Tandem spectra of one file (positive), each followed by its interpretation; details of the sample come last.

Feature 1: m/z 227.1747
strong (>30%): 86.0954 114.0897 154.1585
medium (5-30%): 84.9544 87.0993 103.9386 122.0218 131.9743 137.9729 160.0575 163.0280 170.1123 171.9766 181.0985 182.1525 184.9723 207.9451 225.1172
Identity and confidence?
Ion formula probably C12H23N2O2+. Much of the strong signal is not assigned to this ion. It comes off at 3.2 min.

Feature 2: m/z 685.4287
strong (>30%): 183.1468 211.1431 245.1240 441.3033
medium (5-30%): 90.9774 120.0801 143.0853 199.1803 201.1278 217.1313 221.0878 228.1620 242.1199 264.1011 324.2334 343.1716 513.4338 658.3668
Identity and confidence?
Ion formula probably C36H57N6O7+. Confidence 0.58. It comes off at 3.3 min.
Chance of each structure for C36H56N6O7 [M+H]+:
  CCC(C)C(NC(=O)C(NC(=O)C1CCCN1C(=O)C(Cc1ccccc1)NC(=O)C1CCCN1)C(C)CC)C(=O)NC(C(=O)O)C(C)C (0.22)
  not listed (0.78)
Peak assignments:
  441.3033: C17H41N6O7+
  343.1716: C13H23N6O5+
  324.2334: C22H30NO+
  264.1011: C17H14NO2+
  245.1240: C9H17N4O4+
  228.1620: C15H20N2+•
  221.0878: C6H13N4O5+
  211.1431: C11H19N2O2+
  201.1278: C14H17O+
  199.1803: C11H23N2O+
  143.0853: C11H11+
  120.0801: C8H10N+

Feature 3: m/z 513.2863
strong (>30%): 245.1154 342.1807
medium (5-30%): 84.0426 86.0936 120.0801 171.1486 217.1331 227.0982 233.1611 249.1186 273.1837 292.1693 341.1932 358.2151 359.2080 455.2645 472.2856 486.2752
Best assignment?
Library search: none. No formula scored well. Losses from the precursor: HCN to 486.2752. Fragments with one fitting formula: 120.0801 C8H10N+. Often a marker: 120.0801 (phenylalanine immonium); isomers are possible. It comes off at 2.9 min.

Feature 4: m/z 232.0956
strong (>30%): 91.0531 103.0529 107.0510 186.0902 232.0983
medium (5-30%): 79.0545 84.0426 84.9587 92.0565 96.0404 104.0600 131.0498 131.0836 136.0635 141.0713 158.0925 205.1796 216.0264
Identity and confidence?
The ion is C13H14NO3+. A better scan would help confirm this. It comes off at 2.9 min.

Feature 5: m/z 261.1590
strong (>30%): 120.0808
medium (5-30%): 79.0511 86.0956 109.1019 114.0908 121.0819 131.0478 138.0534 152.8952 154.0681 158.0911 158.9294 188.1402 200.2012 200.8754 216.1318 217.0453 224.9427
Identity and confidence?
Ion formula probably C15H21N2O2+. Confidence 0.55. It comes off at 3.3 min.
Peak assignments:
  120.0808: C8H10N+
  114.0908: C6H12NO+
  109.1019: C8H13+
  86.0956: C5H12N+

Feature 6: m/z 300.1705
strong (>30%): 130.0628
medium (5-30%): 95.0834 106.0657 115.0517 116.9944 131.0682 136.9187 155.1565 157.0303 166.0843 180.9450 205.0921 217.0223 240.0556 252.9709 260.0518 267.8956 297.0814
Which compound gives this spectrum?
Ion formula probably C17H22N3O2+. Much of the strong signal is not assigned to this ion. It comes off at 3.2 min.

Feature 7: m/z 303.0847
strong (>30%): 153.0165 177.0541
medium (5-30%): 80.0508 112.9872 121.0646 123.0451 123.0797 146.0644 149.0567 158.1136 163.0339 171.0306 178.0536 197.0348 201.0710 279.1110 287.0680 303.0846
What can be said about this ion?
Ion formula probably C16H15O6+. Much of the strong signal is not assigned to this ion. It comes off at 2.8 min.

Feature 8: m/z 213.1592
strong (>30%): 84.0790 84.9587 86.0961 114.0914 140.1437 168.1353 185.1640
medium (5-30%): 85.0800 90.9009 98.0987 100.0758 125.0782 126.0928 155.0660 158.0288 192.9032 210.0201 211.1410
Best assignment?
Ion formula probably C11H21N2O2+. Class: Carboxylic acids and derivatives. Confidence 0.88. It comes off at 2.9 min.
Peak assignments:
  185.1640: C10H21N2O+ (loss of CO)
  140.1437: C9H18N+ (loss of C2H3NO2)
  114.0914: C6H12NO+ (loss of C5H9NO)
  100.0758: C5H10NO+
  86.0961: C5H12N+

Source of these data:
Instrument: maXis
Preparation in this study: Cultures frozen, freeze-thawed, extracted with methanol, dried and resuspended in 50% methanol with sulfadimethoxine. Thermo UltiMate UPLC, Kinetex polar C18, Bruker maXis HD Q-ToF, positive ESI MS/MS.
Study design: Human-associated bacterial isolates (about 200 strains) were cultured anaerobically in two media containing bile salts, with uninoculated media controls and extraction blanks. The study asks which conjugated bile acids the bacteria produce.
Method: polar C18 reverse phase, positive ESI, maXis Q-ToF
Time: 72 h anaerobic incubation
Extract: methanol
Run type: medium control
Strain: Treponema denticola AL_2
Medium: fecal culture medium with bile salts
Title: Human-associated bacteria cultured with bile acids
